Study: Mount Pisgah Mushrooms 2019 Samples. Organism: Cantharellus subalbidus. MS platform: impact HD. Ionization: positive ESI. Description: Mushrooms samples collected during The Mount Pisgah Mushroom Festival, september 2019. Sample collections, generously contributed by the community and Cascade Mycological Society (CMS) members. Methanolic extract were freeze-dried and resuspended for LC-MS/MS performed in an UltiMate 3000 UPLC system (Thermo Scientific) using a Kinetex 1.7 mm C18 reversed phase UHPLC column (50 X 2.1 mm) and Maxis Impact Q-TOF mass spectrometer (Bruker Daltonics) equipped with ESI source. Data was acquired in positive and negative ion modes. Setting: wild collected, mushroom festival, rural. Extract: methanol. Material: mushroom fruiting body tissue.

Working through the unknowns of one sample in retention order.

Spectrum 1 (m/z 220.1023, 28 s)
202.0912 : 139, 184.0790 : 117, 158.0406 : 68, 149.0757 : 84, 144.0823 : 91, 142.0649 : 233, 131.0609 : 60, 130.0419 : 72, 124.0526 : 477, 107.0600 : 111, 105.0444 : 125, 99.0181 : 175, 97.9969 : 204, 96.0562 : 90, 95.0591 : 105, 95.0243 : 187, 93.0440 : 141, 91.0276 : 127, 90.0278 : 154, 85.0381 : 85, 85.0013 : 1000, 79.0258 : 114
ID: Mass differences fit H2O to 202.0912. By mass alone: 99.0181 C3H3N2O2+.

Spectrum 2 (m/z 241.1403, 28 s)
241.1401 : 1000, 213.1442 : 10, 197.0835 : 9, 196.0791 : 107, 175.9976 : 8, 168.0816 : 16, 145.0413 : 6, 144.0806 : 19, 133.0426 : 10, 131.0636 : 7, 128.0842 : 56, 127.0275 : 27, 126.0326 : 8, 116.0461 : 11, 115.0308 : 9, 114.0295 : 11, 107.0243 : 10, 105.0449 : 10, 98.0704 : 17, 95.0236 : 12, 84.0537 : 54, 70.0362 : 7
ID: By mass alone: 144.0806 C10H10N+, 98.0704 C4H8N3+.

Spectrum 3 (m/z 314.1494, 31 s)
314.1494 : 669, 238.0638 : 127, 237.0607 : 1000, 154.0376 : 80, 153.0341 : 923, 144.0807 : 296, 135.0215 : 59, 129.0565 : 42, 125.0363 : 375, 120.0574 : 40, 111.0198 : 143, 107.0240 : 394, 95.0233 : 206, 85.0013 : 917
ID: By mass alone: 144.0807 C10H10N+, 95.0233 C4H3N2O+.

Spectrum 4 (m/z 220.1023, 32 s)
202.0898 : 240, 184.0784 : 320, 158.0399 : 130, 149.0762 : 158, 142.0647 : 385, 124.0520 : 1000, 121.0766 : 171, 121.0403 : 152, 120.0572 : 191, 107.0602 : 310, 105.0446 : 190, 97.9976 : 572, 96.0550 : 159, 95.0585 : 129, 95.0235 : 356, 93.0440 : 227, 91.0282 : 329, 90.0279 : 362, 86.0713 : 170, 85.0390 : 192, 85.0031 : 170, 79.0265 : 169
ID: By mass alone: 85.0390 C3H5N2O+.

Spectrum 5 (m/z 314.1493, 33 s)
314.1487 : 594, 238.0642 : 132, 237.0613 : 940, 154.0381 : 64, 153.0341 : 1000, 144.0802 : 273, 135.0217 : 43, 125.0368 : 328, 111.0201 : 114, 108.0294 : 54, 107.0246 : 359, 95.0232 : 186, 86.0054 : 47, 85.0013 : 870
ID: By mass alone: 144.0802 C10H10N+, 95.0232 C4H3N2O+.

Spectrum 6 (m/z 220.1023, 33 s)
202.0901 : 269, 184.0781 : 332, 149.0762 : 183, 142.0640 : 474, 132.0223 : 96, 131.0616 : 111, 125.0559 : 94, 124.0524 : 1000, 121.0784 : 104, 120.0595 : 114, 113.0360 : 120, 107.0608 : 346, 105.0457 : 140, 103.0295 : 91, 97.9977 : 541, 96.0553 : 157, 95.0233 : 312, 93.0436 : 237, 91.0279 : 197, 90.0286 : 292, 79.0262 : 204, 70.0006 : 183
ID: Mass differences fit H2O to 202.0901.

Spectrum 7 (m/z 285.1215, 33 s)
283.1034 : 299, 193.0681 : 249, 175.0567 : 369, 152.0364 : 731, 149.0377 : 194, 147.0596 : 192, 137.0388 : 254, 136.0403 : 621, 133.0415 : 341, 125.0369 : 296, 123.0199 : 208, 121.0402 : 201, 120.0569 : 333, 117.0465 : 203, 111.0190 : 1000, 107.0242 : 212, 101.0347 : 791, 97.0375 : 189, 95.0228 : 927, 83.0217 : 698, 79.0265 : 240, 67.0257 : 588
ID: By mass alone: 111.0190 C4H3N2O2+, 101.0347 C3H5N2O2+.

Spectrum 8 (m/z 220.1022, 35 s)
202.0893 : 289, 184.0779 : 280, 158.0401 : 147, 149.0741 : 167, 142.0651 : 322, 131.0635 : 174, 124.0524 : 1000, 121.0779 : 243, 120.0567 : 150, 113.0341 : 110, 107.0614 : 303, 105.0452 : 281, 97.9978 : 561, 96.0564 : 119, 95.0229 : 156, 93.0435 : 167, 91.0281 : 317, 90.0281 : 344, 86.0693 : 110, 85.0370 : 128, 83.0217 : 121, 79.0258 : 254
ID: By mass alone: 113.0341 C4H5N2O2+.

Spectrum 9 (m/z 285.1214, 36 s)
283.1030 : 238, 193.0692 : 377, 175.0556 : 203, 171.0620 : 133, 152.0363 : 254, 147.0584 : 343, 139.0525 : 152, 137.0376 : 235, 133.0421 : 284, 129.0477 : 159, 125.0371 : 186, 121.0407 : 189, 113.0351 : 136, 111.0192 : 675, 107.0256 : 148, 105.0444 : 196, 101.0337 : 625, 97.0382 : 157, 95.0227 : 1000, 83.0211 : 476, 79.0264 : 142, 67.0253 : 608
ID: By mass alone: 105.0444 C6H5N2+, 101.0337 C3H5N2O2+.

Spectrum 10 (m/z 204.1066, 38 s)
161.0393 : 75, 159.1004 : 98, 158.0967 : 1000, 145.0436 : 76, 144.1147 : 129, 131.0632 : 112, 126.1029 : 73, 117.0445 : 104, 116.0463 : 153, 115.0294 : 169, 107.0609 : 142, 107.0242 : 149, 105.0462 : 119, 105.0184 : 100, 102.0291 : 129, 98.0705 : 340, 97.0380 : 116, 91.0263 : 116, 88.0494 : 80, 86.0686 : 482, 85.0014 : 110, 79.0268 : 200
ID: By mass alone: 98.0705 C4H8N3+.

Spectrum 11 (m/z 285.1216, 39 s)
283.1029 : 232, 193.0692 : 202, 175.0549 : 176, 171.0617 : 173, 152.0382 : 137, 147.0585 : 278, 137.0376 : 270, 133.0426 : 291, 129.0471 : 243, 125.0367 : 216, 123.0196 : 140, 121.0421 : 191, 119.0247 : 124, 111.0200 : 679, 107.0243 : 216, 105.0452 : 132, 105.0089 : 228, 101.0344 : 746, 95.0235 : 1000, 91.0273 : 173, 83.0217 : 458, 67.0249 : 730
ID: By mass alone: 101.0344 C3H5N2O2+, 95.0235 C4H3N2O+.

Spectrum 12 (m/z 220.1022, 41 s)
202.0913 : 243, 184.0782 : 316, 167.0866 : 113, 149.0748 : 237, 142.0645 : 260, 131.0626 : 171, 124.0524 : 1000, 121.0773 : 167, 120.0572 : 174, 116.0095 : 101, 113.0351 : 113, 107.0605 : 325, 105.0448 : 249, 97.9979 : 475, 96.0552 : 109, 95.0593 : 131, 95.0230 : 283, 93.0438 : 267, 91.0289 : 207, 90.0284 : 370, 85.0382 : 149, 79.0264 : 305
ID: Mass differences fit H2O to 202.0913.

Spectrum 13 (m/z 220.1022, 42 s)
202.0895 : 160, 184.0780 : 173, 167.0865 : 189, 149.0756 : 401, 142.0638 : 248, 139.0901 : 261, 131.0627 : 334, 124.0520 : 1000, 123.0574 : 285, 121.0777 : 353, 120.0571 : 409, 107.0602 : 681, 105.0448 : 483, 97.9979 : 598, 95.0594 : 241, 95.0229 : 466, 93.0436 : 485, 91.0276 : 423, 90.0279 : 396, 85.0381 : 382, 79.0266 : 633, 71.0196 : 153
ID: No confident match or formula.

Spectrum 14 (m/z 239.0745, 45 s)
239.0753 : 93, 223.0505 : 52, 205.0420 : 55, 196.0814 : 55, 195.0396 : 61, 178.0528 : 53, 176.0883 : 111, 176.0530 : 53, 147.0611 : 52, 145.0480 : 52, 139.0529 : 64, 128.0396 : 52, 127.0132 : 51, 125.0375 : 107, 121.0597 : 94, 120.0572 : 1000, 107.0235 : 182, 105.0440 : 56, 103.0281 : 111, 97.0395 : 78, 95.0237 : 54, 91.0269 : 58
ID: By mass alone: 97.0395 C4H5N2O+, 95.0237 C4H3N2O+.

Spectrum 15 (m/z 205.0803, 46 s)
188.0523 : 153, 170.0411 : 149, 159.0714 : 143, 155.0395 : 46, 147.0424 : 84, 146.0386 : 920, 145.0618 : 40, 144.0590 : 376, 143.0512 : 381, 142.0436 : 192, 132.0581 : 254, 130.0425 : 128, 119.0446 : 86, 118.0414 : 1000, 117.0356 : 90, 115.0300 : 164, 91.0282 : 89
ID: Mass differences fit NH3 to 188.0523. By mass alone: 91.0282 C5H3N2+.

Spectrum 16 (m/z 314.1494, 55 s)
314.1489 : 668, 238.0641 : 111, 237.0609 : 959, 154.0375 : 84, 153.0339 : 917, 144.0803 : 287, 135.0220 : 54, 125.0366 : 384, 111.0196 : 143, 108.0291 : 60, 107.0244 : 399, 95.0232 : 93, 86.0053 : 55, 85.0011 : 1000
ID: By mass alone: 144.0803 C10H10N+, 95.0232 C4H3N2O+.

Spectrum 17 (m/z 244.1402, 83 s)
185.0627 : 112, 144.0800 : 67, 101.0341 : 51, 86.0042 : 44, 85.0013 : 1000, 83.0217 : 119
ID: By mass alone: 101.0341 C3H5N2O2+.

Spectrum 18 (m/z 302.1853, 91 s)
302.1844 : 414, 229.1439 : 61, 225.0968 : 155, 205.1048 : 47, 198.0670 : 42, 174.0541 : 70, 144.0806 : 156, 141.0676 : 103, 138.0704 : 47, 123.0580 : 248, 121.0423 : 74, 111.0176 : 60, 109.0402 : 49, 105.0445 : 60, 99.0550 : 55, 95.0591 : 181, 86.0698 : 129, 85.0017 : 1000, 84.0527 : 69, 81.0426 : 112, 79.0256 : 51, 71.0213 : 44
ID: By mass alone: 144.0806 C10H10N+, 105.0445 C6H5N2+, 99.0550 C4H7N2O+.

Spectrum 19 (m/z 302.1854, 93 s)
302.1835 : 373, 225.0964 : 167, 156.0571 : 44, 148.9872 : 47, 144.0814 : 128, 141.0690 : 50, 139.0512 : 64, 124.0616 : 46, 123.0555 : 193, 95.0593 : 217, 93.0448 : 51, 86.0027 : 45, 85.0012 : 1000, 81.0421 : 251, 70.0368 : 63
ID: By mass alone: 144.0814 C10H10N+, 141.0690 C11H9+, 123.0555 C6H7N2O+, 93.0448 C5H5N2+.

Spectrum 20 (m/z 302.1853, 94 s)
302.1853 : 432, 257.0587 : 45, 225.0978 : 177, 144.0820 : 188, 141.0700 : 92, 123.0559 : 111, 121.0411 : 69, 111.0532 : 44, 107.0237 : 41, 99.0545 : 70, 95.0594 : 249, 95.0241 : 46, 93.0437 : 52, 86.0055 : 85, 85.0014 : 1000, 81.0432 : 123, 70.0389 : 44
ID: By mass alone: 141.0700 C11H9+, 99.0545 C4H7N2O+.

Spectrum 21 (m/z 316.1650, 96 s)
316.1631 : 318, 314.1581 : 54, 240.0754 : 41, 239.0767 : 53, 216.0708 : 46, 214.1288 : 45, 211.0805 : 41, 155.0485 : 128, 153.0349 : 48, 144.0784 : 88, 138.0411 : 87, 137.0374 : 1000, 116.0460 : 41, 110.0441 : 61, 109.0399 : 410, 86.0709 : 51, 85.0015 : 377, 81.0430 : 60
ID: By mass alone: 109.0399 C5H5N2O+, 86.0709 C3H8N3+.

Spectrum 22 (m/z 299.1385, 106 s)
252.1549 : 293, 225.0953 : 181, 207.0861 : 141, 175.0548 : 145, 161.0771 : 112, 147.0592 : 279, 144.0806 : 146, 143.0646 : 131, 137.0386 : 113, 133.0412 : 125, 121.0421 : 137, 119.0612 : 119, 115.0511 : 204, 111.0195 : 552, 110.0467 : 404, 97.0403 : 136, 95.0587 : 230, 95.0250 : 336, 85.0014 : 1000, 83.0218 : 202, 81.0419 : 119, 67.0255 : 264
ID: By mass alone: 144.0806 C10H10N+, 97.0403 C4H5N2O+.
